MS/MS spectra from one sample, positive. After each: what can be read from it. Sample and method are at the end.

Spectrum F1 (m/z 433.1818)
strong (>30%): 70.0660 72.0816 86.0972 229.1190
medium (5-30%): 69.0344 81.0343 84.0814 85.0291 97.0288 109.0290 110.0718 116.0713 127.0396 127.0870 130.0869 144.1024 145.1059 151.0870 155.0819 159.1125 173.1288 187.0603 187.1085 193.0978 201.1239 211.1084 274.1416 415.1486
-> Formula candidates: C18H29N2O10+ 0.28. Fragments with one fitting formula: 173.1288 C8H17N2O2+, 155.0819 C7H11N2O2+, 151.0870 C8H11N2O+, 144.1024 C7H14NO2+, 130.0869 C6H12NO2+, 127.0870 C6H11N2O+, 127.0396 C6H7O3+, 116.0713 C5H10NO2+, 110.0718 C5H8N3+, 109.0290 C6H5O2+, 97.0288 C5H5O2+, 86.0972 C5H12N+, 85.0291 C4H5O2+, 84.0814 C5H10N+, 81.0343 C5H5O+, 72.0816 C4H10N+, 70.0660 C4H8N+. Often a marker: 86.0972 (leucine or isoleucine immonium), 70.0660 (proline immonium); isomers are possible. Eluted at 6.4 min.

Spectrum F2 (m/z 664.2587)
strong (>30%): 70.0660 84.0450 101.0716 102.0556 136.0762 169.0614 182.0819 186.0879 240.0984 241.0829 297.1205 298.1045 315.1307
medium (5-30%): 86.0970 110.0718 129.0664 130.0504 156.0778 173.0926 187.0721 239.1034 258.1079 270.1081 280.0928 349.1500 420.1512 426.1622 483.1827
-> Fragments with one fitting formula: 173.0926 C7H13N2O3+, 169.0614 C7H9N2O3+, 156.0778 C6H10N3O2+, 136.0762 C8H10NO+, 130.0504 C5H8NO3+, 129.0664 C5H9N2O2+, 110.0718 C5H8N3+, 102.0556 C4H8NO2+, 101.0716 C4H9N2O+, 86.0970 C5H12N+, 84.0450 C4H6NO+, 70.0660 C4H8N+. Often a marker: 136.0762 (tyrosine immonium), 110.0718 (histidine immonium), 86.0970 (leucine or isoleucine immonium); isomers are possible. Eluted at 6.4 min.

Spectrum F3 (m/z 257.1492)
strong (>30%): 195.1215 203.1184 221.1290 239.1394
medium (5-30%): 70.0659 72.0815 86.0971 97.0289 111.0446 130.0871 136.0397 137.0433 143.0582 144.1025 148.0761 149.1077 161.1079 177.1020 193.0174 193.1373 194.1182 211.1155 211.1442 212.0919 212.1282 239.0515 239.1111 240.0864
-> Ion C12H21N2O4+, likely [M+H]+ of C12H20N2O4; structure open. Eluted at 6.4 min.
Peak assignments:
- 239.1394 C12H19N2O3+ (loss of H2O)
- 221.1290 C12H17N2O2+ (loss of 2 H2O)
- 212.1282 C11H18NO3+ (loss of CH3NO)
- 212.0919 C10H14NO4+ (loss of C2H7N)
- 211.1442 C11H19N2O2+ (loss of CH2O2)
- 203.1184 C12H15N2O+ (loss of 3 H2O)
- 194.1182 C11H16NO2+ (loss of CH5NO2)
- 161.1079 C10H13N2+ (loss of C2H8O4)
- 149.1077 C9H13N2+
- 148.0761 C9H10NO+
- 144.1025 C7H14NO2+
- 136.0397 C7H6NO2+
- 130.0871 C6H12NO2+
- 111.0446 C6H7O2+
- 97.0289 C5H5O2+
- 86.0971 C5H12N+
- 72.0815 C4H10N+
- 70.0659 C4H8N+
Ranked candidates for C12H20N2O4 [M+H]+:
- NCCCCC(NCc1ccc(CO)o1)C(=O)O: 18%
- not listed: 82%

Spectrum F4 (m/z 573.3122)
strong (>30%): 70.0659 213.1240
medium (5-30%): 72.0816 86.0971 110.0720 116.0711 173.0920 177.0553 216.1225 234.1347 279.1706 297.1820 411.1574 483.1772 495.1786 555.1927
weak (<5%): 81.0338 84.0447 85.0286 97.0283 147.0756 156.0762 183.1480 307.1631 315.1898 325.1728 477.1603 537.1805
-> Formula candidates: C26H45N4O10+ 0.16. Fragments with one fitting formula: 116.0711 C5H10NO2+, 110.0720 C5H8N3+, 86.0971 C5H12N+, 72.0816 C4H10N+, 70.0659 C4H8N+. Often a marker: 70.0659 (proline immonium); isomers are possible. Eluted at 6.4 min.

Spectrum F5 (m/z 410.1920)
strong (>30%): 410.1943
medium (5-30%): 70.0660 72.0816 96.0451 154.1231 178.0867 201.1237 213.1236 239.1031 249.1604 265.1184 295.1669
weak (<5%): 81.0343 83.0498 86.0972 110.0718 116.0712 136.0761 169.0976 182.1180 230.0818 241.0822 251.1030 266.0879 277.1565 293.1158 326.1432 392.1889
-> Formula candidates: C19H28N3O7+ 0.53. If right, neutral C19H27N3O7, [M+H]+. Assuming C19H28N3O7+: assigned ions: 295.1669 C15H23N2O4+, 277.1565 C15H21N2O3+, 265.1184 C13H17N2O4+, 251.1030 C12H15N2O4+, 249.1604 C14H21N2O2+, 241.0822 C10H13N2O5+, 239.1031 C11H15N2O4+, 230.0818 C13H12NO3+, 213.1236 C10H17N2O3+, 201.1237 C9H17N2O3+, 182.1180 C10H16NO2+, 178.0867 C10H12NO2+, 169.0976 C8H13N2O2+, 154.1231 C9H16NO+, 136.0761 C8H10NO+, 116.0712 C5H10NO2+, 110.0718 C5H8N3+, 96.0451 C5H6NO+, 86.0972 C5H12N+, 83.0498 C5H7O+, 81.0343 C5H5O+, 72.0816 C4H10N+, 70.0660 C4H8N+. Eluted at 6.4 min.

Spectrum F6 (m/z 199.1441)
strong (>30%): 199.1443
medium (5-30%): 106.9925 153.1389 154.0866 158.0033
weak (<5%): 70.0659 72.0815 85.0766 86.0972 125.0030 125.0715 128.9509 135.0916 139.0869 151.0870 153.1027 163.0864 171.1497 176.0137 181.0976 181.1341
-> Ion C10H19N2O2+, likely [M+H]+ of C10H18N2O2; structure open. Eluted at 6.4 min.
Peak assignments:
- 199.1443 precursor
- 181.1341 C10H17N2O+ (loss of H2O)
- 154.0866 C8H12NO2+ (loss of C2H7N)
- 153.1389 C9H17N2+ (loss of CH2O2)
- 153.1027 C8H13N2O+ (loss of C2H6O)
- 151.0870 C8H11N2O+ (loss of C2H8O)
- 139.0869 C7H11N2O+ (loss of C3H8O)
- 135.0916 C8H11N2+ (loss of C2H8O2)
- 125.0715 C6H9N2O+ (loss of C4H10O)
- 86.0972 C5H12N+
- 72.0815 C4H10N+
- 70.0659 C4H8N+

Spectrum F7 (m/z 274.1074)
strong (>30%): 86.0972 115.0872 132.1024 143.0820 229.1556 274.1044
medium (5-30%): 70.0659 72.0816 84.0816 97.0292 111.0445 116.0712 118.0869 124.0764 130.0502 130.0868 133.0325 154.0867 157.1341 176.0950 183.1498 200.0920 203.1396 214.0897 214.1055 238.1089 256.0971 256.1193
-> Losses from the precursor: H2O to 256.0971. Fragments with one fitting formula: 157.1341 C8H17N2O+, 154.0867 C8H12NO2+, 143.0820 C6H11N2O2+, 132.1024 C6H14NO2+, 130.0868 C6H12NO2+, 130.0502 C5H8NO3+, 124.0764 C7H10NO+, 118.0869 C5H12NO2+, 116.0712 C5H10NO2+, 115.0872 C5H11N2O+, 111.0445 C6H7O2+, 97.0292 C5H5O2+, 86.0972 C5H12N+, 84.0816 C5H10N+, 72.0816 C4H10N+, 70.0659 C4H8N+. Often a marker: 86.0972 (leucine or isoleucine immonium), 84.0816 (lysine or pipecolate immonium), 70.0659 (proline immonium); isomers are possible. Eluted at 6.4 min.

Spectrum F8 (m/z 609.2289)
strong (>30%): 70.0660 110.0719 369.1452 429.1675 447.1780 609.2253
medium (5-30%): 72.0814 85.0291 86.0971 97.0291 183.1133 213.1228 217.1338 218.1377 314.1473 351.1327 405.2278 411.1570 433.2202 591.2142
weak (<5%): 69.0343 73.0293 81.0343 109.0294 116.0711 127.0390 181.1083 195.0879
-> Losses from the precursor: C6H10O5 to 447.1780, C6H12O6 to 429.1675. Fragments with one fitting formula: 110.0719 C5H8N3+, 97.0291 C5H5O2+, 86.0971 C5H12N+, 85.0291 C4H5O2+, 72.0814 C4H10N+. Often a marker: 110.0719 (histidine immonium); isomers are possible. Eluted at 6.4 min.

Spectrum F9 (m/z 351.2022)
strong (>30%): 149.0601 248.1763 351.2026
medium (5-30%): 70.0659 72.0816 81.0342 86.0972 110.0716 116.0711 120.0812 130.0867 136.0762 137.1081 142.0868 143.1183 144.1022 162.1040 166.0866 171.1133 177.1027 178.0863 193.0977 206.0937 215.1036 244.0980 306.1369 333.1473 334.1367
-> Ion formula probably C17H27N4O4+. Eluted at 6.4 min.
Peak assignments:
- 351.2026 precursor
- 248.1763 C14H22N3O+
- 244.0980 C14H14NO3+
- 215.1036 C9H15N2O4+
- 206.0937 C10H12N3O2+
- 193.0977 C10H13N2O2+
- 178.0863 C10H12NO2+
- 177.1027 C10H13N2O+
- 171.1133 C8H15N2O2+
- 166.0866 C9H12NO2+
- 162.1040 C9H12N3+
- 149.0601 C9H9O2+
- 144.1022 C7H14NO2+
- 143.1183 C7H15N2O+
- 142.0868 C7H12NO2+
- 137.1081 C8H13N2+
- 136.0762 C8H10NO+
- 130.0867 C6H12NO2+
- 120.0812 C8H10N+
- 116.0711 C5H10NO2+
- 110.0716 C5H8N3+
- 86.0972 C5H12N+
- 81.0342 C5H5O+
- 72.0816 C4H10N+
- 70.0659 C4H8N+

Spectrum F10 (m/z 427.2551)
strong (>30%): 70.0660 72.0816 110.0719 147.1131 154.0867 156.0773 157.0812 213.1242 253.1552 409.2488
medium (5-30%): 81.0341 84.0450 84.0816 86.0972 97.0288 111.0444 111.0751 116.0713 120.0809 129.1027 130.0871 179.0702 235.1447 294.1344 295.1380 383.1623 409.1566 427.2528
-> Ion formula probably C20H35N4O6+. Eluted at 6.4 min.
Peak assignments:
- 427.2528 precursor
- 294.1344 C15H20NO5+
- 253.1552 C13H21N2O3+
- 235.1447 C13H19N2O2+
- 213.1242 C10H17N2O3+
- 179.0702 C10H11O3+
- 156.0773 C6H10N3O2+
- 154.0867 C8H12NO2+
- 147.1131 C6H15N2O2+
- 130.0871 C6H12NO2+
- 129.1027 C6H13N2O+
- 120.0809 C8H10N+
- 116.0713 C5H10NO2+
- 111.0444 C6H7O2+
- 110.0719 C5H8N3+
- 97.0288 C5H5O2+
- 86.0972 C5H12N+
- 84.0816 C5H10N+
- 84.0450 C4H6NO+
- 81.0341 C5H5O+
- 72.0816 C4H10N+
- 70.0660 C4H8N+

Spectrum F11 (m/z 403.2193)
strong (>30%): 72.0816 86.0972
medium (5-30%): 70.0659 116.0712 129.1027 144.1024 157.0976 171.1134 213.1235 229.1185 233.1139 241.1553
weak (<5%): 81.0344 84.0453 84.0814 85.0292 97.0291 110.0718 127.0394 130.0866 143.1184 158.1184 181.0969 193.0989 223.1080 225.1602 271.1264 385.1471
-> Ion C17H31N4O7+, likely [M+H]+ of C17H30N4O7; structure open. This scan alone may not settle the call. Eluted at 6.4 min.
Peak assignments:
- 241.1553 C12H21N2O3+
- 233.1139 C9H17N2O5+
- 229.1185 C10H17N2O4+
- 213.1235 C10H17N2O3+
- 171.1134 C8H15N2O2+
- 157.0976 C7H13N2O2+
- 144.1024 C7H14NO2+
- 129.1027 C6H13N2O+
- 116.0712 C5H10NO2+
- 110.0718 C5H8N3+
- 97.0291 C5H5O2+
- 86.0972 C5H12N+
- 85.0292 C4H5O2+
- 72.0816 C4H10N+
- 70.0659 C4H8N+

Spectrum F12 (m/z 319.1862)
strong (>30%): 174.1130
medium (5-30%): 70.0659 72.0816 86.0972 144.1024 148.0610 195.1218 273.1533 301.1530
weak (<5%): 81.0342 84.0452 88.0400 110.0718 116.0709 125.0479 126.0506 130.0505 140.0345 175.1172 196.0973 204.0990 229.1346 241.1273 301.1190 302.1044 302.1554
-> Ion formula probably C14H27N2O6+. Eluted at 6.4 min.
Peak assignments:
- 229.1346 C14H17N2O+ (loss of H10O5)
- 174.1130 C8H16NO3+
- 148.0610 C5H10NO4+
- 144.1024 C7H14NO2+
- 140.0345 C6H6NO3+
- 86.0972 C5H12N+
- 72.0816 C4H10N+
- 70.0659 C4H8N+

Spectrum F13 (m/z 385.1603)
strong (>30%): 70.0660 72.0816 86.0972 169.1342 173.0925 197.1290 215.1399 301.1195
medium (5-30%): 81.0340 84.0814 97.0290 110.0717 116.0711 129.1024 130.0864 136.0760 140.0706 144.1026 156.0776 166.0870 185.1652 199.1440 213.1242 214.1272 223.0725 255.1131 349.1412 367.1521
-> Ion formula probably C17H25N2O8+. Another ion of the same compound would help confirm this. Eluted at 6.4 min.
Peak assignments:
- 367.1521 C17H23N2O7+ (loss of H2O)
- 349.1412 C17H21N2O6+ (loss of 2 H2O)
- 301.1195 C16H17N2O4+ (loss of CH8O4)
- 255.1131 C15H15N2O2+
- 223.0725 C10H11N2O4+
- 215.1399 C10H19N2O3+
- 213.1242 C10H17N2O3+
- 199.1440 C10H19N2O2+
- 197.1290 C10H17N2O2+
- 185.1652 C10H21N2O+
- 173.0925 C7H13N2O3+
- 169.1342 C9H17N2O+
- 166.0870 C9H12NO2+
- 144.1026 C7H14NO2+
- 140.0706 C7H10NO2+
- 136.0760 C8H10NO+
- 130.0864 C6H12NO2+
- 129.1024 C6H13N2O+
- 116.0711 C5H10NO2+
- 97.0290 C5H5O2+
- 86.0972 C5H12N+
- 84.0814 C5H10N+
- 81.0340 C5H5O+
- 72.0816 C4H10N+
- 70.0660 C4H8N+

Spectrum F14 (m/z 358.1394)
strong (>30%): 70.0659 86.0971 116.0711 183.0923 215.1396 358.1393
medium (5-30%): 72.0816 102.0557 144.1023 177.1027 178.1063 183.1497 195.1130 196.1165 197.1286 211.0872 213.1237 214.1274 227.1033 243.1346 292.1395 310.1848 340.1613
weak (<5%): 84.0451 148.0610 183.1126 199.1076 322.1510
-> Fragments with one fitting formula: 144.1023 C7H14NO2+, 116.0711 C5H10NO2+, 102.0557 C4H8NO2+, 86.0971 C5H12N+, 72.0816 C4H10N+, 70.0659 C4H8N+. Often a marker: 86.0971 (leucine or isoleucine immonium), 70.0659 (proline immonium); isomers are possible. Eluted at 6.4 min.

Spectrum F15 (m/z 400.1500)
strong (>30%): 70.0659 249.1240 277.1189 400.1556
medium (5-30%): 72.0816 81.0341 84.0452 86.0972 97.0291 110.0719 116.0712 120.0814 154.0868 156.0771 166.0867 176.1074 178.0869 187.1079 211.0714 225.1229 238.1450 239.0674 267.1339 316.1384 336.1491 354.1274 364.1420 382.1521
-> Formula candidates: C20H22N3O6+ 0.73. If right, neutral C20H21N3O6, [M+H]+. Assuming C20H22N3O6+: main product ions: 277.1189 C14H17N2O4+, 249.1240 C13H17N2O3+, 239.0674 C10H11N2O5+, 211.0714 C9H11N2O4+, 187.1079 C8H15N2O3+, 178.0869 C10H12NO2+, 176.1074 C11H14NO+, 166.0867 C9H12NO2+, 156.0771 C6H10N3O2+, 154.0868 C8H12NO2+, 120.0814 C8H10N+, 116.0712 C5H10NO2+, 110.0719 C5H8N3+, 97.0291 C5H5O2+, 86.0972 C5H12N+, 84.0452 C4H6NO+, 81.0341 C5H5O+, 72.0816 C4H10N+, 70.0659 C4H8N+. Eluted at 6.4 min.

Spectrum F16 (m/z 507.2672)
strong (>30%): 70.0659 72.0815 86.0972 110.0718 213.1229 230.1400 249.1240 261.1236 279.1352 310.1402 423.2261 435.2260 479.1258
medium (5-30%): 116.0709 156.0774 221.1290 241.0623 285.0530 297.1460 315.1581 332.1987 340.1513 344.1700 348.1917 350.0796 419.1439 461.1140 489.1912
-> Fragments with one fitting formula: 156.0774 C6H10N3O2+, 116.0709 C5H10NO2+, 110.0718 C5H8N3+, 86.0972 C5H12N+, 72.0815 C4H10N+, 70.0659 C4H8N+. Often a marker: 110.0718 (histidine immonium), 86.0972 (leucine or isoleucine immonium), 70.0659 (proline immonium); isomers are possible. Eluted at 6.4 min.

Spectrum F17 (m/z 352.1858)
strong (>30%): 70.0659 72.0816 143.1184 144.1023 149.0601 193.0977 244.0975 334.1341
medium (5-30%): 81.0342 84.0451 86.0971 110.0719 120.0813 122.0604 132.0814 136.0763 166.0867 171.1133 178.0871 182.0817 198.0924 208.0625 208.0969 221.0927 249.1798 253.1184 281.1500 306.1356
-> Ion formula probably C17H26N3O5+. This scan alone may not settle the call. Eluted at 6.4 min.
Peak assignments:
- 306.1356 C16H20NO5+ (loss of CH6N2)
- 281.1500 C14H21N2O4+ (loss of C3H5NO)
- 253.1184 C12H17N2O4+ (loss of C5H9NO)
- 244.0975 C14H14NO3+
- 221.0927 C11H13N2O3+
- 208.0969 C11H14NO3+
- 193.0977 C10H13N2O2+
- 182.0817 C9H12NO3+
- 178.0871 C10H12NO2+
- 171.1133 C8H15N2O2+
- 166.0867 C9H12NO2+
- 149.0601 C9H9O2+
- 144.1023 C7H14NO2+
- 143.1184 C7H15N2O+
- 136.0763 C8H10NO+
- 132.0814 C9H10N+
- 122.0604 C7H8NO+
- 120.0813 C8H10N+
- 110.0719 C5H8N3+
- 86.0971 C5H12N+
- 84.0451 C4H6NO+
- 81.0342 C5H5O+
- 72.0816 C4H10N+
- 70.0659 C4H8N+

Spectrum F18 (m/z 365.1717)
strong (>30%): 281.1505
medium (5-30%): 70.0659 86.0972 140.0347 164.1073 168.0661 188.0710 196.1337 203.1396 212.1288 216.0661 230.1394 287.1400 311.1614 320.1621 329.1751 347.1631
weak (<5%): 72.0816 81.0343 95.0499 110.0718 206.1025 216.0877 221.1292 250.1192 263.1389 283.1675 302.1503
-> Losses from the precursor: H2O to 347.1631. Fragments with one fitting formula: 168.0661 C8H10NO3+, 164.1073 C10H14NO+, 140.0347 C6H6NO3+, 86.0972 C5H12N+, 70.0659 C4H8N+. Often a marker: 86.0972 (leucine or isoleucine immonium); isomers are possible. Eluted at 6.4 min.

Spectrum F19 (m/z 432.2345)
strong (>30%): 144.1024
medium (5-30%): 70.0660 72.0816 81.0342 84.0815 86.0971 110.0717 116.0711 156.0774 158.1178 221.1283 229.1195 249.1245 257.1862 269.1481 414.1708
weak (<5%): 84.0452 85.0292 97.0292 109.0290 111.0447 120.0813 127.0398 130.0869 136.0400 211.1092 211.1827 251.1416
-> Ion C19H34N3O8+, likely [M+H]+ of C19H33N3O8; structure open. Eluted at 6.4 min.
Peak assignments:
- 257.1862 C13H25N2O3+
- 229.1195 C10H17N2O4+
- 211.1092 C10H15N2O3+
- 158.1178 C8H16NO2+
- 156.0774 C6H10N3O2+
- 144.1024 C7H14NO2+
- 116.0711 C5H10NO2+
- 111.0447 C6H7O2+
- 110.0717 C5H8N3+
- 109.0290 C6H5O2+
- 97.0292 C5H5O2+
- 86.0971 C5H12N+
- 84.0815 C5H10N+
- 84.0452 C4H6NO+
- 81.0342 C5H5O+
- 72.0816 C4H10N+
- 70.0660 C4H8N+

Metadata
Source given for the study: cereal vinegar sediment (food)
Instrument: Q Exactive HF-X
Study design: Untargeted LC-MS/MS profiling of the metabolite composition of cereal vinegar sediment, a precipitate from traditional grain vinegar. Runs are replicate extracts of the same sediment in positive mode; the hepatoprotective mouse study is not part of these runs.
Extract: 80% methanol
Material: cereal vinegar sediment
Method: positive mode, HSS T3, Q Exactive HF-X
Data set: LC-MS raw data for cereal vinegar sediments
